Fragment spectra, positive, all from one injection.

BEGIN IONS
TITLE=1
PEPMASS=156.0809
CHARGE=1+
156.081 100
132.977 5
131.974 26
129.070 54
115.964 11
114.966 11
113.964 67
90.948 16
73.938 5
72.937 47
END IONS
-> Tentative composition C11H10N+. Possibly formed in the source. Much of the strong signal is not assigned to this ion. Observed at 2.8 min.

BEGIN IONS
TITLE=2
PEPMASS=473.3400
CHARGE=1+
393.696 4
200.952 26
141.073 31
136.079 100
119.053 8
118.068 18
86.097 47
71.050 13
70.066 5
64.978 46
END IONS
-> Small ions: 86.097 C5H12N+, 71.050 C4H7O+. Commonly read as 86.097 (leucine or isoleucine immonium), though other structures fit. Observed at 7.8 min.

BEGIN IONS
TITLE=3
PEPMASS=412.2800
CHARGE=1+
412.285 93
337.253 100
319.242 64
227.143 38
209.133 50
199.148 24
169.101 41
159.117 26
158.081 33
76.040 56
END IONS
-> Small ions: 169.101 C13H13+, 159.117 C12H15+, 158.081 C7H12NO3+, 76.040 C2H6NO2+. Observed at 4.5 min.

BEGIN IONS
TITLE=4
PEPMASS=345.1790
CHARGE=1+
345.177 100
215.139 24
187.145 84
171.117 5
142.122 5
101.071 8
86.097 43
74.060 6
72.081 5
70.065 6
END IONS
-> Small ions: 171.117 C13H15+, 101.071 C4H9N2O+, 86.097 C5H12N+, 74.060 C3H8NO+, 72.081 C4H10N+, 70.065 C4H8N+. Commonly read as 86.097 (leucine or isoleucine immonium), though other structures fit. Observed at 2.7 min.

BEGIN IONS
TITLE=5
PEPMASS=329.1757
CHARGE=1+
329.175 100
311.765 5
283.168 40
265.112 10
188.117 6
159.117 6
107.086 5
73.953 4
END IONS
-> Ion formula C20H25O4+; adduct and structure open. A better scan would help confirm this. Observed at 5.0 min.

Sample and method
Organism or sample type: Rattus norvegicus
Acquired on: Q Exactive
Preparation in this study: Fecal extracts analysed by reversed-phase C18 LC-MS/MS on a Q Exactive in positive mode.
Run details: treatment: prebiotic diet; material: feces; setting: chronic disruption of rhythms
Data set: ONR Primary - Rat - fecal
Repository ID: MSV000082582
